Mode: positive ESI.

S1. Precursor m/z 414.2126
peak 259.1331 18
peak 269.1543 23 = C18H21O2+ loss of C2H11NO6
peak 287.1291 17
peak 287.1645 23 = C18H23O3+ loss of C2H9NO5
peak 297.1476 21
peak 301.1428 18 = C18H21O4+ loss of C2H11NO4
peak 315.1588 45 = C19H23O4+ loss of CH9NO4
peak 319.1538 27 = C18H23O5+ loss of C2H9NO3
peak 333.1325 23
peak 333.1700 69 = C19H25O5+ loss of CH7NO3
peak 337.1653 18 = C18H25O6+ loss of C2H7NO2
peak 343.1543 35 = C20H23O5+ loss of H9NO3
peak 351.1437 20 = C18H23O7+ loss of C2H9NO
peak 351.1812 29 = C19H27O6+ loss of CH5NO2
peak 361.1647 80 = C20H25O6+ loss of 2 H2O + NH3
peak 379.1288 26
peak 379.1768 100
peak 397.1913 41
Call: Ion C20H32NO8+, likely [M+NH4]+ of C20H28O8; structure open. tR 6.2 min.

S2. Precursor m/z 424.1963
peak 255.1378 20 = C17H19O2+ loss of C4H11NO6
peak 269.1539 22 = C18H21O2+ loss of C3H9NO6
peak 283.1331 19 = C18H19O3+ loss of C3H11NO5
peak 297.1489 21 = C19H21O3+ loss of C2H9NO5
peak 315.1585 34 = C19H23O4+ loss of C2H7NO4
peak 325.1437 31 = C20H21O4+ loss of CH9NO4
peak 329.1383 21 = C19H21O5+ loss of C2H9NO3
peak 343.1544 69 = C20H23O5+ loss of CH7NO3
peak 343.1914 23
peak 347.1477 23
peak 361.1654 50 = C20H25O6+ loss of CH5NO2
peak 371.1477 41
peak 371.1915 28
peak 389.1582 100
peak 389.1988 29
peak 406.1950 28
peak 407.1690 89
peak 424.1968 29 = precursor
Call: Ion C21H30NO8+, likely [M+NH4]+ of C21H26O8; structure open. tR 6.0 min.

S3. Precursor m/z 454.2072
peak 109.1012 18 = C8H13+
peak 127.0390 18 = C6H7O3+
peak 199.1326 41 = C11H19O3+
peak 267.1376 21
peak 313.1439 26 = C19H21O4+ loss of C3H11NO5
peak 327.1586 25 = C20H23O4+ loss of C2H9NO5
peak 343.1771 47 = C20H25NO4+•
peak 355.1539 39 = C21H23O5+ loss of CH9NO4
peak 355.1913 24
peak 373.1634 45
peak 373.2026 18
peak 377.1587 24 = C20H25O7+ loss of C2H7NO2
peak 383.1470 18
peak 383.1858 21
peak 391.1763 39 = C21H27O7+ loss of CH5NO2
peak 401.1571 63
peak 419.1688 100
peak 437.1829 54
Call: Composition C22H32NO9+; not identified further. tR 6.0 min.

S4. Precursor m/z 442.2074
peak 114.0915 100
peak 228.1597 41 = C12H22NO3+
peak 283.1331 22 = C18H19O3+ loss of C3H13NO6
peak 297.1484 17 = C19H21O3+ loss of C2H11NO6
peak 301.1442 15 = C18H21O4+ loss of C3H11NO5
peak 315.1602 18 = C19H23O4+ loss of C2H9NO5
peak 341.2447 28
peak 343.1539 42 = C20H23O5+ loss of CH9NO4
peak 361.1270 19
peak 361.1651 47 = C20H25O6+ loss of CH7NO3
peak 365.1594 15 = C19H25O7+ loss of C2H7NO2
peak 371.1449 20
peak 379.1373 15
peak 379.1778 24
peak 389.1575 49
peak 389.1985 18
peak 407.1706 64 = C21H27O8+ loss of H2O + NH3
peak 425.1844 33
Call: Composition C21H32NO9+; not identified further. This scan alone may not settle the call. tR 5.9 min.

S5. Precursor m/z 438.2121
peak 81.0701 14 = C6H9+
peak 87.0440 15 = C4H7O2+
peak 89.0598 100 = C4H9O2+
peak 133.0860 55 = C6H13O3+
peak 177.1121 16 = C8H17O4+
peak 311.1644 23 = C20H23O3+ loss of C2H9NO5
peak 315.1592 18 = C19H23O4+ loss of C3H9NO4
peak 329.1744 14 = C20H25O4+ loss of C2H7NO4
peak 339.1591 34 = C21H23O4+ loss of CH9NO4
peak 343.1540 18 = C20H23O5+ loss of C2H9NO3
peak 357.1700 45 = C21H25O5+ loss of CH7NO3
peak 375.1422 21
peak 375.1830 38
peak 385.1663 40
peak 403.1353 28
peak 403.1783 75
peak 421.1438 21
peak 421.1924 46
Call: Ion C22H32NO8+, likely [M+NH4]+ of C22H28O8; structure open. tR 6.1 min.
Structure candidates for C22H28O8 [M+NH4]+, most likely first: 0.36 CC1CC12C(=O)C1=C(C(=O)C2O)C2(C)CCCC(C)(CC(=O)O)C2C(O)C1OC=O | 0.04 CCCCCC1CC2=C(C(=O)OC2=O)C(O)C(O)C(CCCC)C2=C1C(=O)OC2=O | 0.60 not listed

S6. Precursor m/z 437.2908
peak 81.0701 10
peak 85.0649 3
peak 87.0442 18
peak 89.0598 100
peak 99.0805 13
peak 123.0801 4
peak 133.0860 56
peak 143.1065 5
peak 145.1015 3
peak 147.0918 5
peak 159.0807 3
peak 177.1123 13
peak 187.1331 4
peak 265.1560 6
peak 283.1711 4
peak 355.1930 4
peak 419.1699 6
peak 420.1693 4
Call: By mass alone: 133.0860 C6H13O3+, 99.0805 C6H11O+, 89.0598 C4H9O2+, 87.0442 C4H7O2+, 81.0701 C6H9+. Tentative formulas, best first: C25H41O6+, score 0.14. tR 6.0 min.

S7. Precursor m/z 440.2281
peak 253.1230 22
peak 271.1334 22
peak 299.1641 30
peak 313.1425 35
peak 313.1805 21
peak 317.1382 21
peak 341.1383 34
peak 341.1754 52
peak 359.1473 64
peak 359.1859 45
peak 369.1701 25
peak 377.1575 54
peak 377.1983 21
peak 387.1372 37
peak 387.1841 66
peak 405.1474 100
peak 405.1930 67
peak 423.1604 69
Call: Best ion formula, uncertain: C22H34NO8+. This spectrum alone may not be enough to confirm it. tR 6.0 min.

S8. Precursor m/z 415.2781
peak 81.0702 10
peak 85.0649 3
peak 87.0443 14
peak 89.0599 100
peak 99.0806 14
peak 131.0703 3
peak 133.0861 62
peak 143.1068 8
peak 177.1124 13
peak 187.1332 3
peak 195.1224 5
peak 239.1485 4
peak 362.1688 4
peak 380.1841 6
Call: By mass alone: 143.1068 C8H15O2+, 133.0861 C6H13O3+, 99.0806 C6H11O+, 89.0599 C4H9O2+, 87.0443 C4H7O2+, 81.0702 C6H9+. tR 6.0 min.

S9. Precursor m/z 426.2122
peak 299.1645 24 = C19H23O3+ loss of C2H9NO5
peak 309.1489 20 = C20H21O3+ loss of CH11NO5
peak 317.1385 22 = C18H21O5+ loss of C3H11NO3
peak 317.1759 17 = C19H25O4+ loss of C2H7NO4
peak 327.1591 50 = C20H23O4+ loss of CH9NO4
peak 331.1524 19
peak 345.1325 30 = C19H21O6+ loss of C2H11NO2
peak 345.1702 61 = C20H25O5+ loss of CH7NO3
peak 355.1538 25 = C21H23O5+ loss of H9NO3
peak 363.1419 24
peak 363.1824 41
peak 373.1645 52 = C21H25O6+ loss of 2 H2O + NH3
peak 391.1371 34
peak 391.1787 100
peak 408.2101 33
peak 409.1476 27
peak 409.1926 39
peak 426.2128 18 = precursor
Call: Ion C21H32NO8+, likely [M+NH4]+ of C21H28O8; structure open. tR 6.1 min.

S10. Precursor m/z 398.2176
peak 243.1374 23
peak 257.1538 23 = C17H21O2+ loss of C3H11NO5
peak 271.1333 30 = C17H19O3+ loss of C3H13NO4
peak 273.1487 23 = C17H21O3+ loss of C3H11NO4
peak 289.1440 38 = C17H21O4+ loss of C3H11NO3
peak 299.1281 42 = C18H19O4+ loss of C2H13NO3
peak 299.1645 38 = C19H23O3+ loss of CH9NO4
peak 303.1600 25 = C18H23O4+ loss of C2H9NO3
peak 317.1386 62 = C18H21O5+ loss of C2H11NO2
peak 317.1754 48 = C19H25O4+ loss of CH7NO3
peak 335.1488 60 = C18H23O6+ loss of C2H9NO
peak 335.1865 26 = C19H27O5+ loss of CH5NO2
peak 345.1330 57
peak 345.1704 71 = C20H25O5+ loss of 2 H2O + NH3
peak 363.1433 100
peak 363.1813 87 = C20H27O6+ loss of H2O + NH3
peak 381.1546 81
peak 381.1931 24
Call: Ion C20H32NO7+, likely [M+NH4]+ of C20H28O7; structure open. tR 6.1 min.

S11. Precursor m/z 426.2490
peak 95.0493 32 = C6H7O+
peak 96.0809 51
peak 97.0650 40 = C6H9O+
peak 114.0914 34
peak 285.1489 26
peak 299.1641 31 = C19H23O3+ loss of C3H13NO4
peak 327.1594 41 = C20H23O4+ loss of C2H13NO3
peak 331.1544 27 = C19H23O5+ loss of C3H13NO2
peak 345.1333 27
peak 345.1703 69 = C20H25O5+ loss of C2H11NO2
peak 355.1537 30
peak 363.1420 36
peak 363.1811 35 = C20H27O6+ loss of C2H9NO
peak 373.1646 66
peak 391.1371 52
peak 391.1759 100
peak 409.1393 49
peak 409.1870 45
Call: Best ion formula, uncertain: C22H36NO7+. tR 6.0 min.

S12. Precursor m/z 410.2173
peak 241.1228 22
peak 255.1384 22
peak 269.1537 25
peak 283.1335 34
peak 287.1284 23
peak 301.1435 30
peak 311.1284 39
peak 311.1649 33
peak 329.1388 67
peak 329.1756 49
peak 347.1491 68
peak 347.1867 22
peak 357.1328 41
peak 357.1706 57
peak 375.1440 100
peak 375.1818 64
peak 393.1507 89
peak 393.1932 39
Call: No annotation. tR 6.0 min.

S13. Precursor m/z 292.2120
peak 87.9048 5
peak 101.0235 27 = C4H5O3+ loss of C10H25NO2
peak 113.0598 100 = C6H9O2+ loss of C8H21NO3
peak 117.0910 21 = C6H13O2+ loss of C8H17NO3
peak 131.0703 11 = C6H11O3+ loss of C8H19NO2
peak 159.0655 98 = C7H11O4+ loss of C7H19NO
peak 161.0971 9 = C11H13O+ loss of C3H17NO4
peak 217.1068 26
peak 229.1237 8
peak 247.1545 13 = C12H23O5+ loss of C2H7N
peak 257.1169 11
peak 260.1277 10
peak 274.1466 24
peak 274.1807 15
peak 274.2173 8
peak 275.1252 12
peak 275.1498 19
Call: Ion C14H30NO5+, likely [M+NH4]+ of C14H26O5; structure open. tR 6.2 min.

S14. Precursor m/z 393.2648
peak 81.0701 11 = C6H9+
peak 87.0443 13 = C4H7O2+
peak 89.0599 100
peak 99.0808 12 = C6H11O+
peak 107.0857 7 = C8H11+
peak 109.0649 6 = C7H9O+
peak 133.0861 60
peak 143.1064 6 = C8H15O2+
peak 177.1124 11
peak 195.1223 6 = C8H19O5+ loss of C15H18
peak 241.1223 7
peak 283.1711 7
peak 311.1649 5
peak 329.1393 7
peak 347.1483 6
peak 357.1705 11
peak 375.1436 8
peak 375.1842 13
Call: Best ion formula, uncertain: C23H37O5+. tR 5.9 min.

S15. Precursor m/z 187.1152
peak 81.0701 25 = C6H9+ loss of C4H10OS
peak 90.9477 3
peak 95.0856 13 = C7H11+ loss of C3H8OS
peak 105.9351 3
peak 109.1015 3 = C8H13+ loss of C2H6OS
peak 116.9517 3
peak 118.9676 4
peak 119.9752 6
peak 123.1167 3
peak 131.0855 3
peak 137.1326 75 = C10H17+ loss of H2OS
peak 143.0856 2
peak 158.0923 4
peak 159.0808 3
peak 159.1168 2
peak 163.9403 4
peak 187.1151 100 = precursor
Call: Ion C10H19OS+, likely [M+H]+ of C10H18OS; structure open. tR 6.1 min.
Structure candidates for C10H18OS [M+H]+, most likely first: 0.10 1,7,7-trimethyl-2-sulfanyloxybicyclo[2.2.1]heptane, CC1(C)C2CCC1(C)C(OS)C2 | 0.09 2-hydroxysulfanyl-1,7,7-trimethylbicyclo[2.2.1]heptane, CC1(C)C2CCC1(C)C(SO)C2 | 0.81 not listed

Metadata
Source given for the study: environmental samples
Instrument: Q Exactive
Sample: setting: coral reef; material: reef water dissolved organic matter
Study: Moorea2021 Diel PearlJam Recharge
Tags: Coral reefs, DOM
